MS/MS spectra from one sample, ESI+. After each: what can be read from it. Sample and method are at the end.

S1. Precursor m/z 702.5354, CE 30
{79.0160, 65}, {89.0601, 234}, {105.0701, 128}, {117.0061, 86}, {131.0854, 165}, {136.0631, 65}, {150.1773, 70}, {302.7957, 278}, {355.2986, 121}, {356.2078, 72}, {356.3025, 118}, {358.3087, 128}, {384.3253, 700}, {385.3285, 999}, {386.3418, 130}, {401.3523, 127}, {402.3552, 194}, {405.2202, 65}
Unknown. The spectrum may be mixed. Retention time: 13.4 min.

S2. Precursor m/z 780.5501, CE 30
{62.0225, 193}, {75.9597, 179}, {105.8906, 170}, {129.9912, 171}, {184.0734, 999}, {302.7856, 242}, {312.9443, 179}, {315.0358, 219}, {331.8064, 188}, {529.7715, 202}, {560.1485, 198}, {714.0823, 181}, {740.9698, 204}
Ion formula probably C42H80NNaO8P+. This ion alone may not settle the call. Some main peaks are unassigned, so the spectrum may be mixed. The spectrum may be mixed. Retention time: 13.4 min.

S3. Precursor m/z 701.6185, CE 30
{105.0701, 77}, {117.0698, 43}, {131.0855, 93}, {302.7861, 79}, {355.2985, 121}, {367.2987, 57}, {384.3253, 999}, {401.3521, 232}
Peaks explained: 131.0855 C10H11+, 117.0698 C9H9+, 105.0701 C8H9+. Ion formula probably C44H81N2O4+. Class: Fatty Acyls. (p = 0.67). Retention time: 13.4 min.
Possible structures for C44H80N2O4 [M+H]+ (probability): 50% CCCCCCC(O)CCCCCCCCCCC(=O)NCc1cccc(CNC(=O)CCCCCCCCCCC(O)CCCCCC)c1 | 50% something else

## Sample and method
Acquired on: Thermo Q Exactive HF-X Orbitrap
Run details: method: data-dependent MS2, positive mode; run type: pooled QC; chromatography: Reversed phase; Thermo Accucore C30 (150 x 2.1mm,2.6um); material: Hep3B Cells
Title: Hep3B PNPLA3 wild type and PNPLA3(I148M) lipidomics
